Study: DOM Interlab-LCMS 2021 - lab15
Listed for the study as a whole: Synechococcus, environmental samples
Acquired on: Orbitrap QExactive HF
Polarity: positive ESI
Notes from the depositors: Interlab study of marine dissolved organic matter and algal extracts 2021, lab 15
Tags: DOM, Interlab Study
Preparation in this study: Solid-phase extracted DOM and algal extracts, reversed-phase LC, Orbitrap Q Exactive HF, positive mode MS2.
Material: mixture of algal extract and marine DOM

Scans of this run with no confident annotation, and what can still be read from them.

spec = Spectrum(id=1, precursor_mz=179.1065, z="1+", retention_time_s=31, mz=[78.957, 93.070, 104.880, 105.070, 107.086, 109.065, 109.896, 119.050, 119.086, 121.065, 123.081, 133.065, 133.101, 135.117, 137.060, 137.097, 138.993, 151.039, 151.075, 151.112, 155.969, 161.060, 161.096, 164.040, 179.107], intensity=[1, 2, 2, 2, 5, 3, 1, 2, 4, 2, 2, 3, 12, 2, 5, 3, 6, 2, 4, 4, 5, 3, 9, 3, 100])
Likely formula C11H14O2 ([M+H]+, ion C11H15O2+).
Annotated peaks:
  93.070 C7H9+
  105.070 C8H9+
  107.086 C8H11+
  109.065 C7H9O+
  119.050 C8H7O+
  119.086 C9H11+
  121.065 C8H9O+
  123.081 C8H11O+
  133.065 C9H9O+
  133.101 C10H13+
  135.117 C10H15+
  137.060 C8H9O2+
  137.097 C9H13O+
  151.075 C9H11O2+
  151.112 C10H15O+
  161.096 C11H13O+
  179.107 precursor

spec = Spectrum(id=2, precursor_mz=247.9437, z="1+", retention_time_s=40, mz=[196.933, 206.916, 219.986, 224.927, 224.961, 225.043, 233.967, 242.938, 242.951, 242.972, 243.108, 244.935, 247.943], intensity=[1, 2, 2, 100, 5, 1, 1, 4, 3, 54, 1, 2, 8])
Likely inorganic or metal-containing ion.

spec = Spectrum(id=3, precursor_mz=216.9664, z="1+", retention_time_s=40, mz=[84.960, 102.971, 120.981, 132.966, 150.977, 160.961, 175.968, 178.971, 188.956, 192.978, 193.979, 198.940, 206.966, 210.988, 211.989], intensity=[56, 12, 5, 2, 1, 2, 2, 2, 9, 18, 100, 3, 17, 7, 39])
Likely inorganic or metal-containing ion.

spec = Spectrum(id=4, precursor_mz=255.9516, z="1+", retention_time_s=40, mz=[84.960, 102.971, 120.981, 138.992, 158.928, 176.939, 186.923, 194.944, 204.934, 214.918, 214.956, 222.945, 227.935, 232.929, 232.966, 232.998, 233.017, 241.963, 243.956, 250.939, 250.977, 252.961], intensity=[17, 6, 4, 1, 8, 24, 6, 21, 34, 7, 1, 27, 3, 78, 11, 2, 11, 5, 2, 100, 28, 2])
Likely inorganic or metal-containing ion.

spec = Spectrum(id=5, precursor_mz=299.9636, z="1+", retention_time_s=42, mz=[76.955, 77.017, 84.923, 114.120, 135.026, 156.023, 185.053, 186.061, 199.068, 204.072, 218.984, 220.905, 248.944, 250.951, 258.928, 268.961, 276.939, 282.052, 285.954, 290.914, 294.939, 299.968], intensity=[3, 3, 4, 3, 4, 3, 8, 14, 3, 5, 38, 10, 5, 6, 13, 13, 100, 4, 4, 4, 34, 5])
Likely inorganic or metal-containing ion.

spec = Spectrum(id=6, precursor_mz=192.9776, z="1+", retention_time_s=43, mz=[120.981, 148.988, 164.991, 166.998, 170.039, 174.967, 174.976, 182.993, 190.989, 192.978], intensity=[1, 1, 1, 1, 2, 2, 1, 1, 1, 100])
Losses from the precursor: H2O to 174.967, CO2 to 148.988.

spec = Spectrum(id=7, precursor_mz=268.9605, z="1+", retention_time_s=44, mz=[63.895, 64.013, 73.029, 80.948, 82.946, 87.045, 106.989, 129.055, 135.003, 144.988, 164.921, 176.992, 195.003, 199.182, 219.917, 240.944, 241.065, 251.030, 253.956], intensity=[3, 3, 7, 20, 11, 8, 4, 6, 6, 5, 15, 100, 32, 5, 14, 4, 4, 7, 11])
Likely inorganic or metal-containing ion.

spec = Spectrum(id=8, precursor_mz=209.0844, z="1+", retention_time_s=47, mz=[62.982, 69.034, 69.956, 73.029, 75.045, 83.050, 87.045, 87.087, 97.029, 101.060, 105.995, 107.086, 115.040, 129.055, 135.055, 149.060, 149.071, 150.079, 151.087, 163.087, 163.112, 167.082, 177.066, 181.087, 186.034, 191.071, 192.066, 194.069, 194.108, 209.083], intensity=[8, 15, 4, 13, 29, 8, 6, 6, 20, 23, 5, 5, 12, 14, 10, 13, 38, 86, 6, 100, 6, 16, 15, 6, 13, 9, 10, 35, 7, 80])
By mass alone: 107.086 C8H11+, 101.060 C5H9O2+, 87.045 C4H7O2+, 73.029 C3H5O2+.

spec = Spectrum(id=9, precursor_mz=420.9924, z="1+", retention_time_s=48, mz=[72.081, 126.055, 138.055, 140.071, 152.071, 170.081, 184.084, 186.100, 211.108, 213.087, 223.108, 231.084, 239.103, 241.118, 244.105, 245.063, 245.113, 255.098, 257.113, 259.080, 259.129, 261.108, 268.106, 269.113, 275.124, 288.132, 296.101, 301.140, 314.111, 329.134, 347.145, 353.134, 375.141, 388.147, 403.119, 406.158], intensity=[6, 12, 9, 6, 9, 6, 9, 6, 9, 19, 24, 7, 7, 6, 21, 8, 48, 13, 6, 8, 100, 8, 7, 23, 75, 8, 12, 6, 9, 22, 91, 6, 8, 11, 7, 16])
By mass alone: 170.081 C8H12NO3+, 152.071 C8H10NO2+, 140.071 C7H10NO2+, 138.055 C7H8NO2+, 126.055 C6H8NO2+.

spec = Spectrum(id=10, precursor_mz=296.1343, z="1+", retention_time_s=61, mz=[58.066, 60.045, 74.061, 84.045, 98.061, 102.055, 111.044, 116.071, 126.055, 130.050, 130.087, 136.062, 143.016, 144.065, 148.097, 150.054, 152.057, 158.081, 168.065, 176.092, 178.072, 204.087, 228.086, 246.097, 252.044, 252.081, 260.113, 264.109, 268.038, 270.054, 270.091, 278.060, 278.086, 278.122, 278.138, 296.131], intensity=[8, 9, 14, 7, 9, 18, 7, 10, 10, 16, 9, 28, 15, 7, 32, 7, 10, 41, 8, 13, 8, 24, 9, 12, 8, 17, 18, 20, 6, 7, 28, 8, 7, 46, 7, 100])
Losses from the precursor: CH4O to 264.109, 2 H2O to 260.113, C6H12O6 to 116.071. By mass alone: 158.081 C7H12NO3+, 148.097 C6H14NO3+, 136.062 C5H6N5+, 130.087 C6H12NO2+, 130.050 C5H8NO3+, 116.071 C5H10NO2+, 102.055 C4H8NO2+, 98.061 C5H8NO+, 84.045 C4H6NO+. Commonly read as 136.062 (protonated adenine), 84.045 (glutamate or glutamine fragment), though other structures fit.

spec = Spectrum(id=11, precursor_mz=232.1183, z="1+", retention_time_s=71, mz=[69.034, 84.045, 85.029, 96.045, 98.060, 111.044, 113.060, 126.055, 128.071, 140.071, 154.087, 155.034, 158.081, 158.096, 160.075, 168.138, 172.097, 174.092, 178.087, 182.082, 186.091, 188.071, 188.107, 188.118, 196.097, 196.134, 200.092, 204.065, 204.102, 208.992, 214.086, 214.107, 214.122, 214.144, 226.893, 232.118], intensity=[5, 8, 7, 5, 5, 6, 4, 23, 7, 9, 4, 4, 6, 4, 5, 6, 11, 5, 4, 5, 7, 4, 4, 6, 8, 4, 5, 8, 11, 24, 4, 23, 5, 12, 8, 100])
Ion formula probably C10H18NO5+. Another ion of the same compound would help confirm this.
Annotated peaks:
  69.034 C4H5O+
  84.045 C4H6NO+
  85.029 C4H5O2+
  96.045 C5H6NO+
  98.060 C5H8NO+
  111.044 C6H7O2+
  113.060 C6H9O2+
  126.055 C6H8NO2+
  128.071 C6H10NO2+
  140.071 C7H10NO2+
  154.087 C8H12NO2+
  155.034 C7H7O4+
  158.081 C7H12NO3+
  160.075 C10H10NO+
  172.097 C8H14NO3+
  178.087 C10H12NO2+
  182.082 C9H12NO3+
  196.097 C10H14NO3+
  200.092 C9H14NO4+
  214.107 C10H16NO4+
  232.118 precursor

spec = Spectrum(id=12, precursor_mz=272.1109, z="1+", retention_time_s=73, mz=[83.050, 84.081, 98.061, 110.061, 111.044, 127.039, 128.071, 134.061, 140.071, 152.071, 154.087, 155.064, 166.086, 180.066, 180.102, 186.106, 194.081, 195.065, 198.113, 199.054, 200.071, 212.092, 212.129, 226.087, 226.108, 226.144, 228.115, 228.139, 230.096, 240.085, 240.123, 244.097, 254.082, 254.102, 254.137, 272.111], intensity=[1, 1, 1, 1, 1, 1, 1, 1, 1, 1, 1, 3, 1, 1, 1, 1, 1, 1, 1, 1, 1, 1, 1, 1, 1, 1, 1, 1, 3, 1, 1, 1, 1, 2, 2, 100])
Losses from the precursor: H2O to 254.102, CH4O to 240.085. By mass alone: 128.071 C6H10NO2+, 110.061 C6H8NO+, 98.061 C5H8NO+, 84.081 C5H10N+, 83.050 C5H7O+. Commonly read as 84.081 (lysine or pipecolate immonium), though other structures fit.

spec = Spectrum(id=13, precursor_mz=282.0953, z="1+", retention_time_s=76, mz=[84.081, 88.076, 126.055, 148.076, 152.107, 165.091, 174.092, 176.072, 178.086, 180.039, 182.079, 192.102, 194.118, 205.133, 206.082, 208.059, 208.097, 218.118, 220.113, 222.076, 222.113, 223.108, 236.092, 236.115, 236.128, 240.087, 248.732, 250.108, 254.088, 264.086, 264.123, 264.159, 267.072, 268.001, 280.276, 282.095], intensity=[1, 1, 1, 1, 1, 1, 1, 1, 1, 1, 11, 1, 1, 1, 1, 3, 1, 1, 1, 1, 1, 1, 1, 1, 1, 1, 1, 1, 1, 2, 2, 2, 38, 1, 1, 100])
Likely formula C11H17NO6 ([M+Na]+, ion C11H17NNaO6+).
Annotated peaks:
  182.079 C7H13NNaO3+
  208.059 C8H11NNaO4+
  267.072 C10H14NNaO6+•
  282.095 precursor

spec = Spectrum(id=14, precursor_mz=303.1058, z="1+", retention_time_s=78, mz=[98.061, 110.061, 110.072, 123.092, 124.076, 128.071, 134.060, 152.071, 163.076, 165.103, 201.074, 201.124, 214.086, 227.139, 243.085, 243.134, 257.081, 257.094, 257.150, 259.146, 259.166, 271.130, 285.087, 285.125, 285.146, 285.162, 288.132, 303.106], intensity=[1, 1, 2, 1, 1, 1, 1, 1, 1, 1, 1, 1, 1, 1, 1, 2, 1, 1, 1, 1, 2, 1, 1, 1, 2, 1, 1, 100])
Losses from the precursor: C2H4O2 to 243.085. By mass alone: 165.103 C9H13N2O+, 152.071 C8H10NO2+, 128.071 C6H10NO2+, 124.076 C7H10NO+, 123.092 C7H11N2+, 110.072 C5H8N3+, 110.061 C6H8NO+, 98.061 C5H8NO+. Commonly read as 110.072 (histidine immonium), though other structures fit.

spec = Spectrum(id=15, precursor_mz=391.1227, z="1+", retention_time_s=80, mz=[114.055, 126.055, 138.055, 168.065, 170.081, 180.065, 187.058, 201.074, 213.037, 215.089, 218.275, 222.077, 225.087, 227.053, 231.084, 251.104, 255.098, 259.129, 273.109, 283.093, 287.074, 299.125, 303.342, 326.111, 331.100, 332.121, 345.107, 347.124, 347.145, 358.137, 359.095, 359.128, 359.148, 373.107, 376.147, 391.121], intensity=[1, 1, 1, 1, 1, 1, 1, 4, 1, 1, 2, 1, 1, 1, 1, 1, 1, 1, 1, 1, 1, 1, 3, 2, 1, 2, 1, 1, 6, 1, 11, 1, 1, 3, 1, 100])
By mass alone: 170.081 C8H12NO3+, 168.065 C8H10NO3+, 138.055 C7H8NO2+, 126.055 C6H8NO2+, 114.055 C5H8NO2+.

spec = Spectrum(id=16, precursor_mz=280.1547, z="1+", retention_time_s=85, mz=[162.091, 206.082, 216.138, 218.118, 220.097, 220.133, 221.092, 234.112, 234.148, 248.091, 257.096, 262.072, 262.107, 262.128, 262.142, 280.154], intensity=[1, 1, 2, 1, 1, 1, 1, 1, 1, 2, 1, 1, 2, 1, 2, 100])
The ion is C15H22NO4+. A better scan would help confirm this.
